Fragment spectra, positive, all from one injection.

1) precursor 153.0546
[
(111.044, 1000) C6H7O2+ loss of C2H2O
(125.060, 788) C7H9O2+ loss of CO
(153.055, 781) C8H9O3+ precursor
(135.117, 346)
(107.086, 326)
(109.101, 274)
(93.070, 250)
(135.080, 195)
(111.080, 186)
(97.065, 176) C6H9O+ loss of C2O2
(125.096, 163)
(95.086, 129)
(93.034, 120) C6H5O+ loss of C2H4O2
(97.028, 99) C5H5O2+ loss of C3H4O
(65.039, 95) C5H5+ loss of C3H4O3
(95.049, 94) C6H7O+ loss of C2H2O2
(121.028, 91) C7H5O2+ loss of CH4O
(69.070, 91) C5H9+ loss of C3O3
(81.070, 83) C6H9+ loss of C2O3
(79.054, 77) C6H7+ loss of C2H2O3
(83.049, 76) C5H7O+ loss of C3H2O2
(109.065, 72) C7H9O+ loss of CO2
(110.036, 60)
(135.044, 45) C8H7O2+ loss of H2O
(91.054, 40)
(67.054, 32)
(71.049, 32)
(55.055, 29)
(117.070, 27)
(83.086, 25)
(53.029, 23)
(59.049, 22)
(57.034, 22)
(72.063, 21)
(116.105, 20)
]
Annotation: Ion C8H9O3+, likely [M+H]+ of C8H8O3; structure open. It comes off at 1244 s.

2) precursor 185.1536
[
(167.107, 1000)
(69.070, 902) C5H9+ loss of C6H12O2
(107.086, 786) C8H11+ loss of C3H10O2
(83.086, 691) C6H11+ loss of C5H10O2
(121.101, 642)
(97.101, 621) C7H13+ loss of C4H8O2
(149.133, 605) C11H17+ loss of 2 H2O
(139.112, 598) C9H15O+ loss of C2H6O
(73.028, 556) C3H5O2+ loss of C8H16
(185.154, 529) C11H21O2+ precursor
(167.143, 457) C11H19O+ loss of H2O
(149.096, 355)
(85.065, 286) C5H9O+ loss of C6H12O
(125.096, 281) C8H13O+ loss of C3H8O
(95.086, 278) C7H11+ loss of C4H10O2
(109.101, 266) C8H13+ loss of C3H8O2
(81.070, 262) C6H9+ loss of C5H12O2
(123.117, 248) C9H15+ loss of C2H6O2
(111.080, 238) C7H11O+ loss of C4H10O
(97.065, 226) C6H9O+ loss of C5H12O
(79.054, 221) C6H7+ loss of C5H14O2
(109.065, 206)
(93.070, 206) C7H9+ loss of C4H12O2
(125.060, 201)
(117.980, 191)
(55.055, 186) C4H7+ loss of C7H14O2
(71.049, 160) C4H7O+ loss of C7H14O
(57.070, 136) C4H9+ loss of C7H12O2
(111.117, 121) C8H15+ loss of C3H6O2
(139.076, 119)
(83.049, 116) C5H7O+ loss of C6H14O
(67.054, 95) C5H7+ loss of C6H14O2
(55.018, 91) C3H3O+ loss of C8H18O
(153.127, 90) C10H17O+ loss of CH4O
(153.852, 82)
(95.907, 80)
]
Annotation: The ion is C11H21O2+. It comes off at 1242 s.

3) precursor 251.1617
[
(251.162, 1000) C13H24NaO3+ precursor
(121.101, 624)
(205.195, 545)
(135.117, 442) C10H15+ loss of C3H9NaO3
(95.086, 433) C7H11+ loss of C6H13NaO3
(109.101, 388) C8H13+ loss of C5H11NaO3
(81.070, 362) C6H9+ loss of C7H15NaO3
(107.086, 348) C8H11+ loss of C5H13NaO3
(93.070, 341) C7H9+ loss of C6H15NaO3
(139.112, 325) C9H15O+ loss of C4H9NaO2
(123.117, 266) C9H15+ loss of C4H9NaO3
(233.190, 260)
(215.180, 238)
(67.054, 237) C5H7+ loss of C8H17NaO3
(69.070, 207) C5H9+ loss of C8H15NaO3
(125.096, 198) C8H13O+ loss of C5H11NaO2
(59.049, 195) C3H7O+ loss of C10H17NaO2
(149.133, 178) C11H17+ loss of C2H7NaO3
(79.054, 175) C6H7+ loss of C7H17NaO3
(159.117, 105) C12H15+ loss of CH9NaO3
(97.101, 101) C7H13+ loss of C6H11NaO3
(55.054, 93) C4H7+ loss of C9H17NaO3
(147.117, 93) C11H15+ loss of C2H9NaO3
(149.096, 88) C10H13O+ loss of C3H11NaO2
(83.086, 87) C6H11+ loss of C7H13NaO3
(191.179, 84)
(55.018, 83) C3H3O+ loss of C10H21NaO2
(131.086, 75) C10H11+ loss of C3H13NaO3
(133.101, 73) C10H13+ loss of C3H11NaO3
(163.148, 71) C12H19+ loss of CH5NaO3
(219.138, 65)
(119.085, 64) C9H11+ loss of C4H13NaO3
(135.080, 63) C9H11O+ loss of C4H13NaO2
(137.133, 62) C10H17+ loss of C3H7NaO3
(173.132, 62) C13H17+ loss of H7NaO3
(117.091, 61) C6H13O2+ loss of C7H11NaO
]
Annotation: Tentative composition C13H24NaO3+. A better scan would help confirm this. It comes off at 1248 s.

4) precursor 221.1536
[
(221.154, 1000) C14H21O2+ precursor
(165.055, 752)
(57.070, 573) C4H9+ loss of C10H12O2
(165.091, 538) C10H13O2+ loss of C4H8
(193.159, 531) C13H21O+ loss of CO
(137.060, 530) C8H9O2+ loss of C6H12
(193.122, 514) C12H17O2+ loss of C2H4
(161.096, 422) C11H13O+ loss of C3H8O
(137.096, 352) C9H13O+ loss of C5H8O
(175.148, 308) C13H19+ loss of CH2O2
(111.081, 266) C7H11O+ loss of C7H10O
(217.087, 248)
(109.101, 218) C8H13+ loss of C6H8O2
(133.101, 187) C10H13+ loss of C4H8O2
(179.107, 176) C11H15O2+ loss of C3H6
(121.065, 168) C8H9O+ loss of C6H12O
(95.086, 162) C7H11+ loss of C7H10O2
(151.112, 158) C10H15O+ loss of C4H6O
(203.143, 150) C14H19O+ loss of H2O
(69.070, 144) C5H9+ loss of C9H12O2
(203.180, 139)
(153.091, 135) C9H13O2+ loss of C5H8
(121.101, 133)
(83.085, 131) C6H11+ loss of C8H10O2
(107.085, 122) C8H11+ loss of C6H10O2
(151.075, 115) C9H11O2+ loss of C5H10
(147.117, 112) C11H15+ loss of C3H6O2
(175.112, 106) C12H15O+ loss of C2H6O
(109.065, 105) C7H9O+ loss of C7H12O
(161.132, 96) C12H17+ loss of C2H4O2
(123.080, 89) C8H11O+ loss of C6H10O
(119.086, 82) C9H11+ loss of C5H10O2
(125.060, 77) C7H9O2+ loss of C7H12
(135.117, 75) C10H15+ loss of C4H6O2
(81.070, 72) C6H9+ loss of C8H12O2
(95.049, 70) C6H7O+ loss of C8H14O
]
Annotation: The ion is C14H21O2+. It comes off at 1243 s.
Structure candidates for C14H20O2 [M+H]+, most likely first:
- 2,6-Di-tert-butyl-1,4-benzoquinone, CC(C)(C)C1=CC(=O)C=C(C(C)(C)C)C1=O: 30%
- 3,5-Di-tert-butyl-o-benzoquinone, CC(C)(C)C1=CC(=O)C(=O)C(C(C)(C)C)=C1: 13%
- 3-butyl-5-methyl-2-propan-2-ylcyclohexa-2,5-diene-1,4-dione, CCCCC1=C(C(C)C)C(=O)C=C(C)C1=O: 6%
- CC(C)(C)C1=CC(=O)C(C(C)(C)C)=CC1=O: 5%
- not listed: 46%

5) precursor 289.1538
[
(289.154, 1000) C12H27NaO4P+ precursor
(233.092, 306) C8H19NaO4P+ loss of C4H8
(121.101, 60)
(147.117, 54) C11H15+ loss of CH12NaO4P
(177.029, 53) C4H11NaO4P+ loss of C8H16
(133.101, 48) C10H13+ loss of C2H14NaO4P
(161.133, 40)
(94.986, 39)
(86.109, 36)
]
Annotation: Tentatively Triisobutyl phosphate, CC(C)COP(=O)(OCC(C)C)OCC(C)C (C12H27O4P, [M+Na]+). It comes off at 1237 s.
Structure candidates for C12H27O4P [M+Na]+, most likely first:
- Triisobutyl phosphate, CC(C)COP(=O)(OCC(C)C)OCC(C)C: 70%
- not listed: 30%

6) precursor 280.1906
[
(220.170, 1000) C14H22NO+ loss of C2H4O2
(149.023, 795) C8H5O3+ loss of C8H21N
(150.027, 738)
(280.189, 320) C16H26NO3+ precursor
(164.107, 299) C10H14NO+ loss of C6H12O2
(248.165, 157) C15H22NO2+ loss of CH4O
(206.154, 156) C13H20NO+ loss of C3H6O2
(110.105, 81)
(169.997, 65)
(148.188, 63)
(166.801, 61)
(67.929, 48)
]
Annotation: Tentative composition C16H26NO3+. It comes off at 1238 s.

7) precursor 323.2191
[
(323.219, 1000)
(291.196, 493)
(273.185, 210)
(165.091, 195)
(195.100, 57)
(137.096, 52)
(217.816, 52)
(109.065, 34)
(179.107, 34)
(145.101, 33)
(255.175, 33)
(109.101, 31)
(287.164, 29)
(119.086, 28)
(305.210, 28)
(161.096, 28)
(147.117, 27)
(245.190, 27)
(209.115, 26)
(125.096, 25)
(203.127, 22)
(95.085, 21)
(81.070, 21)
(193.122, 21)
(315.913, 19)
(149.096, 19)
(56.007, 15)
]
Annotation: The ion is C17H32NaO4+. Another ion of the same compound would help confirm this. It comes off at 1241 s.

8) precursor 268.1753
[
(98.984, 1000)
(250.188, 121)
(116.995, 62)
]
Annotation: Tentatively Tributyl phosphate, CCCCOP(=O)(OCCCC)OCCCC (C12H27O4P, [M+H]+). What was isolated is the M+1 isotope of that ion. It comes off at 1239 s.

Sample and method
Source given for the study: environmental samples
Material: algae extract
Extract: PPL solid-phase extraction
Method: laboratory 24
Title: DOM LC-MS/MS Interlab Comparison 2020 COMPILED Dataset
